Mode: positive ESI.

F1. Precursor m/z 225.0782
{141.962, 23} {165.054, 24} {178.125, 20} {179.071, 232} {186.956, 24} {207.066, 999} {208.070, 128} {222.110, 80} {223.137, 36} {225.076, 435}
Precursor loses H2O to 207.066, CH2O2 to 179.071. C11H13O5+; most likely C11H12O5 as [M+H]+. No structure assigned. A better scan would help confirm this. Estimated probability 0.84. RT 288 s.

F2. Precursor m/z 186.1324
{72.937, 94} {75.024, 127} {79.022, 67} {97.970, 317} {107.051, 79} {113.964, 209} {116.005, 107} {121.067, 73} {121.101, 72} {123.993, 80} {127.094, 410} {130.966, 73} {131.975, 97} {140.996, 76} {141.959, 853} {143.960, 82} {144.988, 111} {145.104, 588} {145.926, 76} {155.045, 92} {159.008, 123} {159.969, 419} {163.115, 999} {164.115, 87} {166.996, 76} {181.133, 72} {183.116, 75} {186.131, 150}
Formula: undetermined. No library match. RT 291 s.

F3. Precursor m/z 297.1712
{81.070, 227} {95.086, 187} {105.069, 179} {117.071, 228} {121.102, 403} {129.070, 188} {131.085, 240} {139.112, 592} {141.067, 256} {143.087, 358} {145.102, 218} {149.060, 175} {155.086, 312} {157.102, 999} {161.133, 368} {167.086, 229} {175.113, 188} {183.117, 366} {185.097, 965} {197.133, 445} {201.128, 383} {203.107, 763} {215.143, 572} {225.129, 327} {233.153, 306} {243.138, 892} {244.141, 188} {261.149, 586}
Precursor loses 2 H2O to 261.149, 3 H2O to 243.138, CH2O2 + H2O to 233.153. Assigned ions: 185.097 C13H13O+, 157.102 C12H13+. C16H25O5+; most likely C16H24O5 as [M+H]+. No structure assigned. Estimated probability 0.89. RT 294 s.
Chance of each structure for C16H24O5 [M+H]+: CC(=O)CCCC=CC1CC(O)CC1C(O)C=CC(=O)O (17%); CC(=O)CCCCC(O)C1CCC2=C(O1)C(O)CCC2=O (6%); not listed (77%)

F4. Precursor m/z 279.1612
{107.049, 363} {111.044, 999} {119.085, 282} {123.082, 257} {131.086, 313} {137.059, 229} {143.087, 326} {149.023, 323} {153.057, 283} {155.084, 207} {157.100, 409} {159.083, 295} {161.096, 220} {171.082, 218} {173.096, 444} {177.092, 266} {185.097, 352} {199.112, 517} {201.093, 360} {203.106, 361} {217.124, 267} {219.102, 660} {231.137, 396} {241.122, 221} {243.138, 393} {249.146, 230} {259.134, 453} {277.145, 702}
Precursor loses 2 H2O to 243.138. C16H23O4+; most likely C16H22O4 as [M+H]+. No structure assigned. Estimated probability 0.76. RT 295 s.

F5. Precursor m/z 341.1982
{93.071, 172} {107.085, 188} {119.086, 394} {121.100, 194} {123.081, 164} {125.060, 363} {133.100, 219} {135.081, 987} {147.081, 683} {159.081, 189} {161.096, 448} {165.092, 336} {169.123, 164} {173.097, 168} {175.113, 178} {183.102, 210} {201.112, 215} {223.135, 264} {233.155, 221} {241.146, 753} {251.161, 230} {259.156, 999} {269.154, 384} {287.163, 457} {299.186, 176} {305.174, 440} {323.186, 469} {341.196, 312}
Precursor loses H2O to 323.186, 2 H2O to 305.174, C2H2O to 299.186. Peaks explained: 323.186 C18H27O5+, 259.156 C13H23O5+, 147.081 C10H11O+, 135.081 C9H11O+. Best ion formula, uncertain: C18H29O6+. Estimated probability 0.85. RT 298 s.

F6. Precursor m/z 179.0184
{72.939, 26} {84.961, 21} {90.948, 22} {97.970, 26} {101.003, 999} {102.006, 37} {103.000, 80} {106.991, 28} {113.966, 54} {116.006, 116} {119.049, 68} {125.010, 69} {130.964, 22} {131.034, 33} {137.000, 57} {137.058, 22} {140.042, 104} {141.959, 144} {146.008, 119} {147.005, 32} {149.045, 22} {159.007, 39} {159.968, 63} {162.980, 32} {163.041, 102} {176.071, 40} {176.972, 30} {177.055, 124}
Composition C4H12NaO2S2+; not identified further. A better scan would help confirm this. Estimated probability 0.91. RT 302 s.

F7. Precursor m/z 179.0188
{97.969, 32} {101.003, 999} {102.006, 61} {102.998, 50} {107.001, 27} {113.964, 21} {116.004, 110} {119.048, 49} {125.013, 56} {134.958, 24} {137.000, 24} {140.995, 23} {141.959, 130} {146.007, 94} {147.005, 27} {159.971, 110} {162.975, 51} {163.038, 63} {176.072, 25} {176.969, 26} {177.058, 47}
Composition C4H12NaO2S2+; not identified further. A better scan would help confirm this. Estimated probability 0.91. RT 304 s.

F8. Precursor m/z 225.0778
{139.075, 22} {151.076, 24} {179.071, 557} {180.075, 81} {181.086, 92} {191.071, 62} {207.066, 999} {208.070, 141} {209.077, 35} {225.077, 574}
Precursor loses H2O to 207.066, CH2O2 to 179.071. C11H13O5+; most likely C11H12O5 as [M+H]+. No structure assigned. A better scan would help confirm this. Estimated probability 0.72. RT 310 s.

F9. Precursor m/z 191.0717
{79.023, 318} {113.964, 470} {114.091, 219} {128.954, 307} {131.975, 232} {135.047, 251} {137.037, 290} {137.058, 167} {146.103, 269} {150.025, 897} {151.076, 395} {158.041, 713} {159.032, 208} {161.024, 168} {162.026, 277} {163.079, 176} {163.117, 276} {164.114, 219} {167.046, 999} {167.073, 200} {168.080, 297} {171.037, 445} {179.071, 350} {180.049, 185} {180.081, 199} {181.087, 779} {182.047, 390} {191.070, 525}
Composition C11H11O3+; not identified further. A better scan would help confirm this. Some main peaks are unassigned, so the spectrum may be mixed. RT 311 s.

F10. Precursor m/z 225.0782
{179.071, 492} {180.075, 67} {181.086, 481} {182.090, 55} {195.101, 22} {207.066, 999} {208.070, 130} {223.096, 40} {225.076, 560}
Precursor loses H2O to 207.066, CO2 to 181.086, CH2O2 to 179.071. C11H13O5+; most likely C11H12O5 as [M+H]+. No structure assigned. A better scan would help confirm this. Estimated probability 0.71. RT 312 s.

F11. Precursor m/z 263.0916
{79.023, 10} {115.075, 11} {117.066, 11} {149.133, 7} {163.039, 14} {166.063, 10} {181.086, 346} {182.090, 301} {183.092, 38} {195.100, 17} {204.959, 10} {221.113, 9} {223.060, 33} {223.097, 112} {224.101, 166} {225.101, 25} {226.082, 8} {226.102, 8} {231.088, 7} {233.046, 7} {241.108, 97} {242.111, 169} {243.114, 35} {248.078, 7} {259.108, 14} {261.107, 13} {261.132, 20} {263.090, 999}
Assigned ions: 223.097 C12H15O4+, 181.086 C10H13O3+. Best ion formula, uncertain: C12H16NaO5+. RT 312 s.

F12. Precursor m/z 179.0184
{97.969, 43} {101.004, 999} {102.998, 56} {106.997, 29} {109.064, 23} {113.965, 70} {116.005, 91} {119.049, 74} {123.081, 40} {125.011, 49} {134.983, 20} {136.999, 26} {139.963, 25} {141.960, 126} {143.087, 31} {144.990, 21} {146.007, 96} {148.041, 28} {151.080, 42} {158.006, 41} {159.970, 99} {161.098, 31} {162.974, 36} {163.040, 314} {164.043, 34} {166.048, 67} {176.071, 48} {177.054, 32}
Composition C4H12NaO2S2+; not identified further. A better scan would help confirm this. Estimated probability 0.91. RT 316 s.

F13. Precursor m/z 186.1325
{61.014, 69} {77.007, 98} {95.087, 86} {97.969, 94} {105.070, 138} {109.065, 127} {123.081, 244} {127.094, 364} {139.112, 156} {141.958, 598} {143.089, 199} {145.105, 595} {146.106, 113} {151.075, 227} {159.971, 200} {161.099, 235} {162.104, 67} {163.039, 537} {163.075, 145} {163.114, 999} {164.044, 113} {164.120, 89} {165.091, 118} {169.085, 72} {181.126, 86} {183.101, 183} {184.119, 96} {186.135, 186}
Formula: undetermined. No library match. RT 317 s.

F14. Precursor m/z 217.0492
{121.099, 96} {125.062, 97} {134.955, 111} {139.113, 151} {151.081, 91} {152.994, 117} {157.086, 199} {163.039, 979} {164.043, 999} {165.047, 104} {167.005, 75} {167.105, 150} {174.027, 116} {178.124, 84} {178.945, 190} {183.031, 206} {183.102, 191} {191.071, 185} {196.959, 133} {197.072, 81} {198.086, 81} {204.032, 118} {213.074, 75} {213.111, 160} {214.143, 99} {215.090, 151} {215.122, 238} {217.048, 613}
Best ion formula, uncertain: C10H10NaO4+. A better scan would help confirm this. RT 318 s.

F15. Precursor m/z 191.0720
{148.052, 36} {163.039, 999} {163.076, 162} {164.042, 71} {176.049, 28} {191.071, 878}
Reads as calcium adduct ion (CaC5H15N2O3+). Estimated probability 0.55. RT 319 s.

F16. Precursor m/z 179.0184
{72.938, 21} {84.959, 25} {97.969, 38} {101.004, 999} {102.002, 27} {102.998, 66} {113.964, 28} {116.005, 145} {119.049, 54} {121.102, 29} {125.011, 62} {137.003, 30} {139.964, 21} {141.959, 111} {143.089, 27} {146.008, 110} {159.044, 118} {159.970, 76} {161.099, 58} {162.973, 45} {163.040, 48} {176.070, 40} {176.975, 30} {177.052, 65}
Composition C4H12NaO2S2+; not identified further. A better scan would help confirm this. Estimated probability 0.91. RT 321 s.

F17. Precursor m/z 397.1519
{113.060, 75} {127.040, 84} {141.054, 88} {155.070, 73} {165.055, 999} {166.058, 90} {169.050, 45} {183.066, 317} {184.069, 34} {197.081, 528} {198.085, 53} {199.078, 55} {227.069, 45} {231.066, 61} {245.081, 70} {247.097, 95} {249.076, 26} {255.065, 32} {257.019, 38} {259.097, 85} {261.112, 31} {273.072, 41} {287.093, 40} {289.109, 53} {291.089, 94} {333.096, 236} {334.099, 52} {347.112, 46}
Fragment formulas: 333.096 C17H17O7+, 197.081 C10H13O4+, 183.066 C9H11O4+, 165.055 C9H9O3+. Best ion formula, uncertain: C19H25O9+. Class: Benzene and substituted derivatives. Estimated probability 0.69. RT 322 s.

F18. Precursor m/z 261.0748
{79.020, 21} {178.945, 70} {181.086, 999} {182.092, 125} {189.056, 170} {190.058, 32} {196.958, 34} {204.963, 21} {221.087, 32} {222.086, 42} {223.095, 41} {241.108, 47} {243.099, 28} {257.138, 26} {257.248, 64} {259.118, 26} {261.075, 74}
C12H14NaO5+; most likely C12H14O5 as [M+Na]+. No structure assigned. This ion alone may not settle the call. Estimated probability 0.83. RT 326 s.

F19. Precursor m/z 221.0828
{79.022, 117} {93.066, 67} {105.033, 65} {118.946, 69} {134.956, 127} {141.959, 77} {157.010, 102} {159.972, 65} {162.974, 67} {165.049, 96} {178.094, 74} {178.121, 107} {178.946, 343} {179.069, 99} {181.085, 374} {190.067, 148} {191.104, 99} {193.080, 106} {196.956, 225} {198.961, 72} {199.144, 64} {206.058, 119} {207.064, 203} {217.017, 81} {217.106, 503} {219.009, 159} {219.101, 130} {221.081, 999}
Best ion formula, uncertain: C12H13O4+. A better scan would help confirm this. Some main peaks are unassigned, so the spectrum may be mixed. RT 326 s.

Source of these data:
MS platform: Maxis II HD Bruker q-TOF
Study design: A spectral library dataset of NIH natural products plate 15 acquired with different MS/MS precursor filtering (isolation) windows from 0.5 to 10 Da. The design tests how window width affects acquisition; blanks are included.
This injection: material: NIH natural products library plate 15; method: filtering window 9 Da
Data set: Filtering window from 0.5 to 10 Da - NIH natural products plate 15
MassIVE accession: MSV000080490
